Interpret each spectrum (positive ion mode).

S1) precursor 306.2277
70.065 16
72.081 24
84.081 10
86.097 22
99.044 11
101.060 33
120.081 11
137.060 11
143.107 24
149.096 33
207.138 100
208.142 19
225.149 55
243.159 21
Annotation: Tentative composition C15H32NO5+. RT 2.5 min.
Fragment ions: 99.044 C5H7O2+; 101.060 C5H9O2+; 137.060 C8H9O2+; 143.107 C8H15O2+; 149.096 C10H13O+; 207.138 C13H19O2+ loss of C2H13NO3; 225.149 C13H21O3+ loss of C2H11NO2; 243.159 C13H23O4+ loss of C2H9NO

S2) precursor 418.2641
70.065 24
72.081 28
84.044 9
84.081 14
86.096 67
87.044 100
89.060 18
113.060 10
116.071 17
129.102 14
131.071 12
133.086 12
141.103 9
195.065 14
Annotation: Tentative composition C17H40NO10+. This scan alone may not settle the call. RT 2.5 min.
Fragment ions: 87.044 C4H7O2+; 89.060 C4H9O2+; 113.060 C6H9O2+; 131.071 C6H11O3+; 133.086 C6H13O3+; 195.065 C10H11O4+

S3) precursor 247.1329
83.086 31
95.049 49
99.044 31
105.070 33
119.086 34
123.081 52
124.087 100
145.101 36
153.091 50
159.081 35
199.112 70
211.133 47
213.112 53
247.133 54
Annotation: Low-mass fragments fit 145.101 C11H13+, 124.087 C6H10N3+, 123.081 C8H11O+, 119.086 C9H11+, 105.070 C8H9+, 99.044 C5H7O2+, 95.049 C6H7O+, 83.086 C6H11+. RT 2.5 min.

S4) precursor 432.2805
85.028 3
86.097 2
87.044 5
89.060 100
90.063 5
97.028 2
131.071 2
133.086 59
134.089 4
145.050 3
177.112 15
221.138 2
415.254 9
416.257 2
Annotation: [M+NH4]+ of C18H38O10, probably Nonaethylene glycol, OCCOCCOCCOCCOCCOCCOCCOCCOCCO. Likely class: Organooxygen compounds. RT 2.5 min.
Chance of each structure for C18H38O10 [M+NH4]+: Nonaethylene glycol, OCCOCCOCCOCCOCCOCCOCCOCCOCCO, p=87%; other, p=13%
Fragment ions: 87.044 C4H7O2+; 89.060 C4H9O2+ (*CCOCCO); 133.086 C6H13O3+ (*CCOCCOCCO); 177.112 C8H17O4+ (*CCOCCOCCOCCO); 415.254 C18H39O10+ loss of NH3

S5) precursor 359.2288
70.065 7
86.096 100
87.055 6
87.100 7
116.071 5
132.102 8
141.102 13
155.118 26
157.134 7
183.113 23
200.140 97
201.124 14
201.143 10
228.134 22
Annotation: Tentatively Asn-Leu-Ile, CCC(C)C(NC(=O)C(CC(C)C)NC(=O)C(N)CC(N)=O)C(=O)O or a related isomer (C16H30N4O5, [M+H]+). Likely class: Polypeptides. RT 2.5 min.
Fragment ions: 70.065 C4H8N+; 86.096 C5H12N+; 87.055 C3H7N2O+; 116.071 C5H10NO2+; 132.102 C6H14NO2+; 141.102 C7H13N2O+; 155.118 C8H15N2O+; 157.134 C8H17N2O+; 183.113 C9H15N2O2+; 200.140 C9H18N3O2+; 201.124 C9H17N2O3+; 228.134 C10H18N3O3+

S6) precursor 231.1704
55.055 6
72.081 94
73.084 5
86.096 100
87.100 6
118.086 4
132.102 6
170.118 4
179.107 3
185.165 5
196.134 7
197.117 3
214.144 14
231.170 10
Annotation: C11H23N2O3+; most likely C11H22N2O3 as [M+H]+. No structure assigned. Likely class: Carboxylic acids and derivatives. RT 2.5 min.
Chance of each structure for C11H22N2O3 [M+H]+: Valylleucine, CC(C)CC(NC(=O)C(N)C(C)C)C(=O)O, p=17%; ValylIsoleucine, CCC(C)C(NC(=O)C(N)C(C)C)C(=O)O, p=11%; other, p=72%
Fragment ions: 55.055 C4H7+; 72.081 C4H10N+; 86.096 C5H12N+; 132.102 C6H14NO2+ loss of C5H9NO; 185.165 C10H21N2O+ loss of CH2O2; 196.134 C11H18NO2+ loss of H2O + NH3; 214.144 C11H20NO3+ loss of NH3; 231.170 precursor

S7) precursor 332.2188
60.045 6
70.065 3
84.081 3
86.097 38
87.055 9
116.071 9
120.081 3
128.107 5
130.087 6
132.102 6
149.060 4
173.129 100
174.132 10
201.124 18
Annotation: Tentatively Ser-Ile-Leu, CCC(C)C(NC(=O)C(N)CO)C(=O)NC(CC(C)C)C(=O)O or a related isomer (C15H29N3O5, [M+H]+). Likely class: Carboxylic acids and derivatives. RT 2.5 min.
Chance of each structure for C15H29N3O5 [M+H]+: Ser-Ile-Ile, CCC(C)C(NC(=O)C(NC(=O)C(N)CO)C(C)CC)C(=O)O, p=16%; Ser-Ile-Leu, CCC(C)C(NC(=O)C(N)CO)C(=O)NC(CC(C)C)C(=O)O, p=10%; Ser-Leu-Leu, CC(C)CC(NC(=O)C(CC(C)C)NC(=O)C(N)CO)C(=O)O, p=4%; Ser-Leu-Ile, CCC(C)C(NC(=O)C(CC(C)C)NC(=O)C(N)CO)C(=O)O, p=4%; other, p=66%
Fragment ions: 60.045 C2H6NO+; 86.097 C5H12N+; 87.055 C3H7N2O+; 116.071 C5H10NO2+; 128.107 C7H14NO+; 130.087 C6H12NO2+; 132.102 C6H14NO2+; 173.129 C8H17N2O2+; 201.124 C9H17N2O3+

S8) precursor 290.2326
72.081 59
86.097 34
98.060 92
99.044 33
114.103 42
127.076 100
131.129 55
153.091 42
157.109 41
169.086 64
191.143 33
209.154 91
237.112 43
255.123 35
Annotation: Tentative composition C15H32NO4+. RT 2.5 min.
Fragment ions: 99.044 C5H7O2+; 127.076 C7H11O2+; 153.091 C9H13O2+; 191.143 C13H19O+ loss of C2H13NO3; 209.154 C13H21O2+ loss of C2H11NO2

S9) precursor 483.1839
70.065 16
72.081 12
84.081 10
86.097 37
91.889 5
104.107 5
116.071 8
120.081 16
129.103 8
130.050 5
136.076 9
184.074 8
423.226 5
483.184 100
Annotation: Low-mass fragments fit 136.076 C8H10NO+, 130.050 C5H8NO3+, 129.103 C6H13N2O+, 120.081 C8H10N+, 116.071 C5H10NO2+, 104.107 C5H14NO+, 86.097 C5H12N+, 84.081 C5H10N+, 72.081 C4H10N+, 70.065 C4H8N+. RT 2.6 min.

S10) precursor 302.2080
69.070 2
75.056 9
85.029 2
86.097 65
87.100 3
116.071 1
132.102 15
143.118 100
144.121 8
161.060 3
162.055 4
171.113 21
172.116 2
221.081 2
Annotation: Tentatively Gly-Leu-Ile, CCC(C)C(NC(=O)C(CC(C)C)NC(=O)CN)C(=O)O or a related isomer (C14H27N3O4, [M+H]+). RT 2.6 min.
Chance of each structure for C14H27N3O4 [M+H]+: Gly-Ile-Ile, CCC(C)C(NC(=O)C(NC(=O)CN)C(C)CC)C(=O)O, p=17%; Gly-Leu-Ile, CCC(C)C(NC(=O)C(CC(C)C)NC(=O)CN)C(=O)O, p=5%; Gly-Ile-Leu, CCC(C)C(NC(=O)CN)C(=O)NC(CC(C)C)C(=O)O, p=4%; other, p=74%
Fragment ions: 75.056 C2H7N2O+; 86.097 C5H12N+; 132.102 C6H14NO2+; 143.118 C7H15N2O+; 162.055 C9H8NO2+; 171.113 C8H15N2O2+

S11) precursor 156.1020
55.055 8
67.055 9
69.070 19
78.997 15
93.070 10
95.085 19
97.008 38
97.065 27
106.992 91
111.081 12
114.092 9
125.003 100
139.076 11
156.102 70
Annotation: Ion formula C8H14NO2+; adduct and structure open. Much of the strong signal is not assigned to this ion. RT 2.6 min.

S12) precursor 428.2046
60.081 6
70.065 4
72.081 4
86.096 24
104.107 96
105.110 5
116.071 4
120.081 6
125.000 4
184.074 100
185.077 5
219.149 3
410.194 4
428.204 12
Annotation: Likely the lipid LPC 9:1;O2 (C17H34NO9P, [M+H]+). RT 2.6 min.
Fragment ions: 60.081 C3H10N+; 70.065 C4H8N+; 72.081 C4H10N+; 86.096 C5H12N+; 104.107 C5H14NO+; 116.071 C5H10NO2+; 120.081 C8H10N+; 125.000 C2H6O4P+; 184.074 C5H15NO4P+; 428.204 precursor

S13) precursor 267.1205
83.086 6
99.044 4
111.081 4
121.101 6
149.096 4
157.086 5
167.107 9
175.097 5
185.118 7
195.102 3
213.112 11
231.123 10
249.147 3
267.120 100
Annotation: C12H20NaO5+; most likely C12H20O5 as [M+Na]+. No structure assigned. RT 2.6 min.
Fragment ions: 83.086 C6H11+; 99.044 C5H7O2+; 111.081 C7H11O+; 121.101 C9H13+; 149.096 C10H13O+; 157.086 C8H13O3+; 167.107 C10H15O2+; 175.097 C8H15O4+ loss of C4H5NaO; 185.118 C10H17O3+ loss of C2H3NaO2; 195.102 C11H15O3+ loss of CH5NaO2; 213.112 C11H17O4+ loss of CH3NaO; 231.123 C11H19O5+ loss of CHNa; 267.120 precursor

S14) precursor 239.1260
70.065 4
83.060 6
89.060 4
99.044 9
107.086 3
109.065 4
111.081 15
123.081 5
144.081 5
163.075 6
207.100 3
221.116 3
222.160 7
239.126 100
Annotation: Losses from the precursor: H2O to 221.116, CH4O to 207.100. Low-mass fragments fit 144.081 C10H10N+, 123.081 C8H11O+, 111.081 C7H11O+, 107.086 C8H11+, 99.044 C5H7O2+, 89.060 C4H9O2+, 83.060 C4H7N2+, 70.065 C4H8N+. RT 2.6 min.

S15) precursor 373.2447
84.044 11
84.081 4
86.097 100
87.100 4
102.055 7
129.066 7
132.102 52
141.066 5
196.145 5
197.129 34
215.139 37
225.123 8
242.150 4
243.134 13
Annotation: Tentatively Gln-Leu-Ile, CCC(C)C(NC(=O)C(CC(C)C)NC(=O)C(N)CCC(N)=O)C(=O)O or a related isomer (C17H32N4O5, [M+H]+). Likely class: Carboxylic acids and derivatives. RT 2.6 min.
Fragment ions: 84.044 C4H6NO+; 86.097 C5H12N+; 102.055 C4H8NO2+; 129.066 C5H9N2O2+; 132.102 C6H14NO2+; 141.066 C6H9N2O2+; 196.145 C10H18N3O+; 197.129 C10H17N2O2+; 215.139 C10H19N2O3+; 225.123 C11H17N2O3+; 243.134 C11H19N2O4+

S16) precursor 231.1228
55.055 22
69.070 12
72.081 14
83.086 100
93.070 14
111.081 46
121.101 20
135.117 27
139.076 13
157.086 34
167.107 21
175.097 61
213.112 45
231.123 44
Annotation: Losses from the precursor: H2O to 213.112, CH2O2 + H2O to 167.107, C6H10O5 to 69.070. Low-mass fragments fit 157.086 C8H13O3+, 139.076 C8H11O2+, 121.101 C9H13+, 111.081 C7H11O+, 93.070 C7H9+, 83.086 C6H11+, 72.081 C4H10N+, 69.070 C5H9+, 55.055 C4H7+. RT 2.6 min.

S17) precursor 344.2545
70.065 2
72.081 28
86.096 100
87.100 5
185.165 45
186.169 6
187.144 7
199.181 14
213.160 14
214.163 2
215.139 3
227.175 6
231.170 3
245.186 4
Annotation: Tentatively Val-Leu-Ile, CCC(C)C(NC(=O)C(CC(C)C)NC(=O)C(N)C(C)C)C(=O)O or a related isomer (C17H33N3O4, [M+H]+). Likely class: Polypeptides. RT 2.6 min.
Chance of each structure for C17H33N3O4 [M+H]+: Val-Ile-Ile, CCC(C)C(NC(=O)C(NC(=O)C(N)C(C)C)C(C)CC)C(=O)O, p=6%; Val-Ile-Leu, CCC(C)C(NC(=O)C(N)C(C)C)C(=O)NC(CC(C)C)C(=O)O, p=4%; Val-Leu-Ile, CCC(C)C(NC(=O)C(CC(C)C)NC(=O)C(N)C(C)C)C(=O)O, p=3%; other, p=87%
Fragment ions: 72.081 C4H10N+; 86.096 C5H12N+; 185.165 C10H21N2O+; 187.144 C9H19N2O2+; 199.181 C11H23N2O+; 213.160 C11H21N2O2+; 227.175 C12H23N2O2+

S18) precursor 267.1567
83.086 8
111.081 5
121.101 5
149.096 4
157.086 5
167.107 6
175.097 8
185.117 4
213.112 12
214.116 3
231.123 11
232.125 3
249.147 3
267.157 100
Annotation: C13H24NaO4+; most likely C13H24O4 as [M+Na]+. No structure assigned. RT 2.6 min.
Fragment ions: 83.086 C6H11+; 111.081 C7H11O+; 121.101 C9H13+; 149.096 C10H13O+; 157.086 C8H13O3+; 167.107 C10H15O2+; 175.097 C8H15O4+ loss of C5H9Na; 185.117 C10H17O3+ loss of C3H7NaO; 249.147 C13H22NaO3+ loss of H2O; 267.157 precursor

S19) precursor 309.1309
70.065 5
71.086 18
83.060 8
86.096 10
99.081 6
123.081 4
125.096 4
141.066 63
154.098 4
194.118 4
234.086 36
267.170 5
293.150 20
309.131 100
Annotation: Low-mass fragments fit 154.098 C7H12N3O+, 141.066 C6H9N2O2+, 125.096 C8H13O+, 123.081 C8H11O+, 99.081 C6H11O+, 86.096 C5H12N+, 83.060 C4H7N2+, 71.086 C5H11+, 70.065 C4H8N+. RT 2.6 min.

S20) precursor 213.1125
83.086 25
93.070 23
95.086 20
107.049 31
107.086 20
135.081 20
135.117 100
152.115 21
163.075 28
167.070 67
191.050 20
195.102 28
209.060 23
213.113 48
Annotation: Losses from the precursor: H2O to 195.102, C2H6O to 167.070. Low-mass fragments fit 135.117 C10H15+, 135.081 C9H11O+, 107.086 C8H11+, 107.049 C7H7O+, 95.086 C7H11+, 93.070 C7H9+, 83.086 C6H11+. RT 2.6 min.

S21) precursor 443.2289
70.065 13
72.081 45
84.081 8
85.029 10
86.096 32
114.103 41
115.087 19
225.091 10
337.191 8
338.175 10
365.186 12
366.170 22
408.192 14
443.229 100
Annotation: Tentative composition C23H31N4O5+. RT 2.6 min.
Fragment ions: 70.065 C4H8N+; 72.081 C4H10N+; 84.081 C5H10N+; 85.029 C4H5O2+; 86.096 C5H12N+; 114.103 C5H12N3+; 115.087 C5H11N2O+; 225.091 C15H13O2+; 337.191 C21H25N2O2+; 338.175 C21H24NO3+; 365.186 C22H25N2O3+ loss of CH6N2O2; 366.170 C22H24NO4+ loss of CH7N3O; 408.192 C23H26N3O4+ loss of H2O + NH3; 443.229 precursor

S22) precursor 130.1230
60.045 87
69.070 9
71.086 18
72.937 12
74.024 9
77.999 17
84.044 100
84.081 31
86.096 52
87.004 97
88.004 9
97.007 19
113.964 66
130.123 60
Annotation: Tentative composition C7H16NO+. Much of the strong signal is not assigned to this ion. RT 2.6 min.

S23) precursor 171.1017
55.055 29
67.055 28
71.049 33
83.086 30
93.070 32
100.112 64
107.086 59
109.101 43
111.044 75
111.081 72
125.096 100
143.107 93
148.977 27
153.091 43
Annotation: Losses from the precursor: CO to 143.107, CH2O2 to 125.096, C2H4O2 to 111.081, CH2O2 + H2O to 107.086. Low-mass fragments fit 143.107 C8H15O2+, 125.096 C8H13O+, 111.081 C7H11O+, 111.044 C6H7O2+, 109.101 C8H13+, 107.086 C8H11+, 93.070 C7H9+, 83.086 C6H11+, 71.049 C4H7O+, 67.055 C5H7+, 55.055 C4H7+. RT 2.6 min.

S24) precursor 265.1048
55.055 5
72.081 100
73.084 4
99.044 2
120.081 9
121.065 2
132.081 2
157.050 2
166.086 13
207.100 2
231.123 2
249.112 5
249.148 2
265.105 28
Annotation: Tentative composition C12H18NaO5+. This scan alone may not settle the call. Much of the strong signal is not assigned to this ion. RT 2.7 min.

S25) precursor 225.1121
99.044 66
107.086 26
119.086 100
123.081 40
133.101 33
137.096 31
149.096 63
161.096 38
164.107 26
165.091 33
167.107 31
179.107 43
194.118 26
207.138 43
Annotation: C12H17O4+; most likely C12H16O4 as [M+H]+. No structure assigned. RT 2.7 min.
Fragment ions: 99.044 C5H7O2+; 107.086 C8H11+; 119.086 C9H11+; 123.081 C8H11O+; 133.101 C10H13+ loss of C2H4O4; 137.096 C9H13O+ loss of C3H4O3; 149.096 C10H13O+ loss of C2H4O3; 161.096 C11H13O+ loss of CH2O2 + H2O; 165.091 C10H13O2+ loss of C2H4O2; 167.107 C10H15O2+ loss of C2H2O2; 179.107 C11H15O2+ loss of CH2O2

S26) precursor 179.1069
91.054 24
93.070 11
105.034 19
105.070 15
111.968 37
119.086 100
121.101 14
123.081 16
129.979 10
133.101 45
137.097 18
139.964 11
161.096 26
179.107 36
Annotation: C11H15O2+; most likely C11H14O2 as [M+H]+. No structure assigned. RT 2.7 min.
Fragment ions: 91.054 C7H7+ loss of C4H8O2; 93.070 C7H9+ loss of C4H6O2; 105.034 C7H5O+ loss of C4H10O; 105.070 C8H9+ loss of C3H6O2; 119.086 C9H11+ loss of C2H4O2; 121.101 C9H13+ loss of C2H2O2; 123.081 C8H11O+ loss of C3H4O; 133.101 C10H13+ loss of CH2O2; 137.097 C9H13O+ loss of C2H2O; 161.096 C11H13O+ loss of H2O; 179.107 precursor

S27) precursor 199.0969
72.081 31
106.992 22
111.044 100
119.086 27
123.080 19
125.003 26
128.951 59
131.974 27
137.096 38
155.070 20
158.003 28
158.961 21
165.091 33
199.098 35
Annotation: Tentative composition C10H15O4+. RT 2.7 min.
Fragment ions: 111.044 C6H7O2+ loss of C4H8O2; 119.086 C9H11+ loss of CH4O4; 123.080 C8H11O+ loss of C2H4O3; 137.096 C9H13O+ loss of CH2O3; 155.070 C8H11O3+ loss of C2H4O; 199.098 precursor

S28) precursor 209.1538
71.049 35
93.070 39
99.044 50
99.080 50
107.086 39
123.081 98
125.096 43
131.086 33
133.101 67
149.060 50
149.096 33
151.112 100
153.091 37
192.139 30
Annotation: C13H21O2+; most likely C13H20O2 as [M+H]+. No structure assigned. RT 2.7 min.
Chance of each structure for C13H20O2 [M+H]+: CC(=O)C=CC12OC1(C)CCCC2(C)C, p=7%; hydroxy-beta-ionone, CC(=O)C=CC1=C(C)CC(O)CC1(C)C, p=5%; other, p=88%
Fragment ions: 71.049 C4H7O+; 93.070 C7H9+; 99.044 C5H7O2+; 99.080 C6H11O+; 107.086 C8H11+; 123.081 C8H11O+ loss of C5H10O; 125.096 C8H13O+ loss of C5H8O; 131.086 C10H11+ loss of C3H10O2; 133.101 C10H13+ loss of C3H8O2; 149.096 C10H13O+ loss of C3H8O; 151.112 C10H15O+ loss of C3H6O; 153.091 C9H13O2+ loss of C4H8

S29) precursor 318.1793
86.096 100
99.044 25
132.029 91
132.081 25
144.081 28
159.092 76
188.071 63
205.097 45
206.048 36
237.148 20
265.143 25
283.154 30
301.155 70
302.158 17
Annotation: Low-mass fragments fit 159.092 C10H11N2+, 132.081 C9H10N+, 99.044 C5H7O2+, 86.096 C5H12N+. RT 2.7 min.
